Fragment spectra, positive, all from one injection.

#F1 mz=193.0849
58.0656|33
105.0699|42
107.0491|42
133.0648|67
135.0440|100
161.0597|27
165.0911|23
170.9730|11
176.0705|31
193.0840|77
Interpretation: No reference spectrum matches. No formula scored well. Precursor loses CO to 165.0911, CH4O to 161.0597, C2H4O2 to 133.0648. Fragments with one fitting formula: 105.0699 C8H9+, 58.0656 C3H8N+. Eluted at 54 s.

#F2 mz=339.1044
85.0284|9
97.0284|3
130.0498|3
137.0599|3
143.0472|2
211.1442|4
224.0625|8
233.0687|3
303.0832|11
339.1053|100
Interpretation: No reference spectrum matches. No formula scored well. Precursor loses 2 H2O to 303.0832. Fragments with one fitting formula: 130.0498 C5H8NO3+, 85.0284 C4H5O2+. Eluted at 56 s.

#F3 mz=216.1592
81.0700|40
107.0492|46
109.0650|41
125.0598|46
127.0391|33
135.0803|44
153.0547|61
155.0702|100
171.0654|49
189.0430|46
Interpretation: Tentative composition C11H22NO3+. Much of the strong signal is not assigned to this ion. Eluted at 57 s.

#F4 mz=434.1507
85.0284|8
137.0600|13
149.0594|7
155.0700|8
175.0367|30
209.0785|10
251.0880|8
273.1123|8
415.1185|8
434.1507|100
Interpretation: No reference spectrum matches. No formula scored well. Fragments with one fitting formula: 85.0284 C4H5O2+. Eluted at 57 s.

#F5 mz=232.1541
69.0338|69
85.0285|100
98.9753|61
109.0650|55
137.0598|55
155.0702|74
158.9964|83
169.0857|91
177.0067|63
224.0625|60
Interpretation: Tentative composition C11H22NO4+. Estimated probability 0.82. Eluted at 58 s.
Assigned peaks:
- 69.0338 = C4H5O+
- 85.0285 = C4H5O2+
- 109.0650 = C7H9O+
- 155.0702 = C8H11O3+ loss of C3H11NO
- 169.0857 = C9H13O3+ loss of C2H9NO

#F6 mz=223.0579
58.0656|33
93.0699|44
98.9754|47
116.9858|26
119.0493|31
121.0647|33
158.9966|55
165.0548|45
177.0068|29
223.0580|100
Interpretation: Likely formula C9H12O5 ([M+Na]+, ion C9H12NaO5+). Another ion of the same compound would help confirm this. Estimated probability 0.79. Eluted at 60 s.
Assigned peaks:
- 93.0699 = C7H9+
- 119.0493 = C8H7O+
- 165.0548 = C9H9O3+ loss of H3NaO2
- 223.0580 = precursor

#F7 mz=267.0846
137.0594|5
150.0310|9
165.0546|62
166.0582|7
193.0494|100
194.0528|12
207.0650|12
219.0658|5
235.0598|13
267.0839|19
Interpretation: Likely formula C13H14O6 ([M+H]+, ion C13H15O6+). Estimated probability 0.73. Eluted at 60 s.
Candidates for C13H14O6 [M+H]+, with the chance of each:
- COC(=O)CC1OC(=O)c2c(OC)cc(OC)cc21 0.08
- COC(=O)CC1OC(=O)c2c1ccc(OC)c2OC (in silico) 0.06
- something else 0.86
Assigned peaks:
- 165.0546 = C9H9O3+
- 193.0494 = C10H9O4+ loss of C3H6O2
- 207.0650 = C11H11O4+ loss of C2H4O2
- 219.0658 = C12H11O4+ loss of CH4O2
- 235.0598 = C12H11O5+ loss of CH4O
- 267.0839 = precursor

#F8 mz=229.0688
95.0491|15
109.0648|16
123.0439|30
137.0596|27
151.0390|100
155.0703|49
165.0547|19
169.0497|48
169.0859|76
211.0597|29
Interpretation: Likely formula C10H12O6 ([M+H]+, ion C10H13O6+). This scan alone may not settle the call. Estimated probability 0.82. Eluted at 64 s.
Assigned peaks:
- 95.0491 = C6H7O+
- 109.0648 = C7H9O+
- 123.0439 = C7H7O2+
- 151.0390 = C8H7O3+ loss of C2H6O3
- 155.0703 = C8H11O3+ loss of C2H2O3
- 165.0547 = C9H9O3+ loss of CH2O2 + H2O
- 169.0497 = C8H9O4+ loss of C2H4O2
- 211.0597 = C10H11O5+ loss of H2O

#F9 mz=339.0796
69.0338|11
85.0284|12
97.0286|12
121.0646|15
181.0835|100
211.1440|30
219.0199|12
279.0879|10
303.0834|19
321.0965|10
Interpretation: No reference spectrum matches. Tentative formulas, best first: C12H16N2NaO8+ (63% of fragment height). Fragments with one fitting formula: 97.0286 C5H5O2+, 85.0284 C4H5O2+, 69.0338 C4H5O+. Eluted at 65 s.

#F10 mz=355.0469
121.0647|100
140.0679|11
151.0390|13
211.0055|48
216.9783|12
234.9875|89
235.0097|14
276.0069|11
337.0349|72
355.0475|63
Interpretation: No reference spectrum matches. No formula scored well. Eluted at 69 s.

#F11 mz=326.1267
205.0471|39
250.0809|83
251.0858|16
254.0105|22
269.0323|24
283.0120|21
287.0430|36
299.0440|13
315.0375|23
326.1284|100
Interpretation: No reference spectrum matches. No formula scored well. Eluted at 71 s.

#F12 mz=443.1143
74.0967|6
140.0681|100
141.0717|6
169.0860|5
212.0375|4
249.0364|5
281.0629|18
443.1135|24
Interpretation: Ion formula C17H24NaO12+; adduct and structure open. Another ion of the same compound would help confirm this. Much of the strong signal is not assigned to this ion. Eluted at 73 s.

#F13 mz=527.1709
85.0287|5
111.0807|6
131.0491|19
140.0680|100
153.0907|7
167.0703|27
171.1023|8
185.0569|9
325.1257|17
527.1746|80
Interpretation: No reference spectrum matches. No formula scored well. Fragments with one fitting formula: 171.1023 C9H15O3+, 111.0807 C7H11O+, 85.0287 C4H5O2+. Eluted at 73 s.

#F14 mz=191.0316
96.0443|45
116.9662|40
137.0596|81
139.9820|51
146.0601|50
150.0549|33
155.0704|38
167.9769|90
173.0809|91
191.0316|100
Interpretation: Tentative composition C8H8NaO4+. Another ion of the same compound would help confirm this. Much of the strong signal is not assigned to this ion. Eluted at 77 s.

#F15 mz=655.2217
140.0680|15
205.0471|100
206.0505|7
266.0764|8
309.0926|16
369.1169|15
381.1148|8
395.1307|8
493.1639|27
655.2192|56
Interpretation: Likely formula C28H40O16 ([M+Na]+, ion C28H40NaO16+). Estimated probability 0.88. Eluted at 78 s.
Assigned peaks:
- 205.0471 = C9H10NaO4+
- 381.1148 = C16H22NaO9+
- 395.1307 = C17H24NaO9+
- 655.2192 = precursor

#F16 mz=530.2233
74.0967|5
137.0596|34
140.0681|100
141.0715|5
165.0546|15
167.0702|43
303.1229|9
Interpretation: Tentative composition C24H36NO12+. Another ion of the same compound would help confirm this. Much of the strong signal is not assigned to this ion. Eluted at 78 s.

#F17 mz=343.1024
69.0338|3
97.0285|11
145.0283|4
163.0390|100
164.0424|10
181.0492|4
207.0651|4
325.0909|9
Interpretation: [M+H]+ of C15H18O9; a weak lead is Caffeic acid hexoside, O=C(C=Cc1ccc(O)c(O)c1)OC1OC(CO)C(O)C(O)C1O or something close to it. Likely class: Cinnamic acids and derivatives. Estimated probability 0.58. Eluted at 81 s.
Candidates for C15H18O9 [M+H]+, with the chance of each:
- Caffeic acid hexoside, O=C(C=Cc1ccc(O)c(O)c1)OC1OC(CO)C(O)C(O)C1O 0.58
- Caffeic acid 3-glucoside, O=C(O)C=Cc1ccc(O)c(OC2OC(CO)C(O)C(O)C2O)c1 0.04
- something else 0.38
Assigned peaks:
- 97.0285 = C5H5O2+
- 163.0390 = C9H7O3+
- 181.0492 = C9H9O4+
- 325.0909 = C15H17O8+ loss of H2O

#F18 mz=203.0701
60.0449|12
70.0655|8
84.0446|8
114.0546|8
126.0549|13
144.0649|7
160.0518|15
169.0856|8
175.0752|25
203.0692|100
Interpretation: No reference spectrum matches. No formula scored well. Precursor loses CO to 175.0752. Fragments with one fitting formula: 84.0446 C4H6NO+, 70.0655 C4H8N+, 60.0449 C2H6NO+. Commonly read as 84.0446 (glutamate or glutamine fragment), 70.0655 (proline immonium), though other structures fit. Eluted at 82 s.

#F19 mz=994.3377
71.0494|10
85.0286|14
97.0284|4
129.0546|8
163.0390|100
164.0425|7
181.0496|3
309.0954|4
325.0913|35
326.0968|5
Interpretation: Likely formula C42H56O26 ([M+NH4]+, ion C42H60NO26+). Estimated probability 0.77. Eluted at 83 s.
Assigned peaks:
- 71.0494 = C4H7O+
- 85.0286 = C4H5O2+
- 97.0284 = C5H5O2+
- 129.0546 = C6H9O3+
- 163.0390 = C9H7O3+
- 325.0913 = C15H17O8+

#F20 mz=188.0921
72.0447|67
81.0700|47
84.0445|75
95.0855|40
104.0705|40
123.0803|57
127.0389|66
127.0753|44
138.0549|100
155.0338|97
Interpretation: Tentative composition C8H14NO4+. Estimated probability 0.83. Eluted at 84 s.
Assigned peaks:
- 72.0447 = C3H6NO+
- 81.0700 = C6H9+
- 84.0445 = C4H6NO+
- 95.0855 = C7H11+ loss of CH3NO4
- 104.0705 = C4H10NO2+ loss of C4H4O2
- 127.0389 = C6H7O3+ loss of C2H7NO
- 127.0753 = C7H11O2+ loss of CH3NO2
- 138.0549 = C7H8NO2+ loss of CH6O2

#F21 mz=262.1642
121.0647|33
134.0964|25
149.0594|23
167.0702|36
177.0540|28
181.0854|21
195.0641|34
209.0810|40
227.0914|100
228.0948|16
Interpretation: Tentative composition C12H24NO5+. Another ion of the same compound would help confirm this. Eluted at 86 s.

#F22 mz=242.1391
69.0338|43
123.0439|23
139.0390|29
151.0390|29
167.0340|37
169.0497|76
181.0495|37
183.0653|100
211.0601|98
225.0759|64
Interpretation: Likely formula C12H16O4 ([M+NH4]+, ion C12H20NO4+). Estimated probability 0.76. Eluted at 90 s.
Assigned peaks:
- 69.0338 = C4H5O+
- 123.0439 = C7H7O2+
- 139.0390 = C7H7O3+
- 169.0497 = C8H9O4+ loss of C4H11N
- 183.0653 = C9H11O4+ loss of C3H9N

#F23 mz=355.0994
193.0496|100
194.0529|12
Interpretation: [M+H]+ of C16H18O9; a weak lead is Scopolin, COc1cc2ccc(=O)oc2cc1OC1OC(CO)C(O)C(O)C1O or something close to it. Estimated probability 0.63. Eluted at 91 s.
Candidates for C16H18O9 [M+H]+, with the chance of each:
- Scopolin, COc1cc2ccc(=O)oc2cc1OC1OC(CO)C(O)C(O)C1O 0.63
- Magnolioside, COc1cc2oc(=O)ccc2cc1OC1OC(CO)C(O)C(O)C1O 0.05
- something else 0.32
Assigned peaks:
- 193.0496 = C10H9O4+

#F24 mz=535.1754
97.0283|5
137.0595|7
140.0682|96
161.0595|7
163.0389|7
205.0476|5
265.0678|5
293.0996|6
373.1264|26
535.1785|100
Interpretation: Tentative composition C24H32NaO12+. This scan alone may not settle the call. Eluted at 91 s.

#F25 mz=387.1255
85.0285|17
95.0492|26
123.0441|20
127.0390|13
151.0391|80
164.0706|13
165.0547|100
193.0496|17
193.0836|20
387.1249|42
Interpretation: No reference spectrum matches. No formula scored well. Fragments with one fitting formula: 85.0285 C4H5O2+. Eluted at 92 s.

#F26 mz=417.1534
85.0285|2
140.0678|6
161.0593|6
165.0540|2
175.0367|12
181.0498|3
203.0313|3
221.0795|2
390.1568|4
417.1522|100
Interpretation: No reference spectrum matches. No formula scored well. Fragments with one fitting formula: 85.0285 C4H5O2+. Eluted at 93 s.

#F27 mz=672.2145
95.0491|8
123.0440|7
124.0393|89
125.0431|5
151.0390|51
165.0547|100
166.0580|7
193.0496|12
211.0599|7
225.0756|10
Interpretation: Tentative composition C29H38NO17+. Estimated probability 0.59. Eluted at 93 s.
Assigned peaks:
- 95.0491 = C6H7O+
- 123.0440 = C7H7O2+
- 124.0393 = C6H6NO2+
- 151.0390 = C8H7O3+
- 165.0547 = C9H9O3+
- 193.0496 = C10H9O4+
- 211.0599 = C10H11O5+
- 225.0756 = C11H13O5+

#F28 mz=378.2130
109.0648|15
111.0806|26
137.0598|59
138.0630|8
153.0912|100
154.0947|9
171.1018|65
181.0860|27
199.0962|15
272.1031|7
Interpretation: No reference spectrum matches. No formula scored well. Eluted at 96 s.

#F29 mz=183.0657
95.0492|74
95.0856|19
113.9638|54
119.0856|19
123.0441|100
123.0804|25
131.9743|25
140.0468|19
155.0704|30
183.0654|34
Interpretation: [M+H]+ of C9H10O4; a weak lead is Syringaldehyde, COc1cc(C=O)cc(OC)c1O or something close to it. Estimated probability 0.54. Eluted at 99 s.
Candidates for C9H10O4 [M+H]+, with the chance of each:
- Syringaldehyde, COc1cc(C=O)cc(OC)c1O 0.19
- something else 0.81
Assigned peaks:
- 95.0492 = C6H7O+ loss of C3H4O3
- 95.0856 = C7H11+ loss of C2O4
- 123.0441 = C7H7O2+ loss of C2H4O2
- 140.0468 = C7H8O3+•
- 155.0704 = C8H11O3+ loss of CO
- 183.0654 = precursor

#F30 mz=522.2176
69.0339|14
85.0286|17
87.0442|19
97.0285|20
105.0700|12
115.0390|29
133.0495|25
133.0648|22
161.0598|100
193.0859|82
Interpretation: [M+NH4]+ of C22H32O13; a weak lead is COc1cc(C=CCO)cc(OC)c1OC1OC(CO)C(O)C(O)C1OC1OCC(O)(CO)C1O or something close to it. Estimated probability 0.52. Eluted at 100 s.
Candidates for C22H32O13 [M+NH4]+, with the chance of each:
- Tinosinen, COc1cc(C=CCO)cc(OC)c1OC1OC(CO)C(O)C(OC2OCC(O)(CO)C2O)C1O 0.28
- COc1cc(C=CCO)cc(OC)c1OC1OC(CO)C(O)C(O)C1OC1OCC(O)(CO)C1O 0.19
- COc1cc(C=CCO)cc(OC2OC(CO)C(O)C(O)C2OC2OCC(O)(CO)C2O)c1OC 0.05
- COc1cc(C=CCO)cc(OC)c1OC1OCC(O)(COC2OC(CO)C(O)C(O)C2O)C1O 0.05
- COc1cc(C=CCO)cc(OC)c1OC1OC(COC2OCC(O)(CO)C2O)C(O)C(O)C1O 0.05
- something else 0.38
Assigned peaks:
- 69.0339 = C4H5O+
- 85.0286 = C4H5O2+
- 87.0442 = C4H7O2+
- 97.0285 = C5H5O2+
- 105.0700 = C8H9+
- 115.0390 = C5H7O3+
- 133.0495 = C5H9O4+
- 133.0648 = C9H9O+
- 161.0598 = C10H9O2+
- 193.0859 = C11H13O3+

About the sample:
Organism or sample type: Mus musculus
MS platform: Q Exactive
Preparation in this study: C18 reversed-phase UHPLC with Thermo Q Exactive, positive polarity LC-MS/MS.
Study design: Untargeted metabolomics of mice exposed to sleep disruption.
Run details: treatment: sleep disruption (group not specified); strain: C57BL/6N; method: C18 reversed-phase UHPLC, positive mode, Q Exactive
Project: ONR MouseStudy
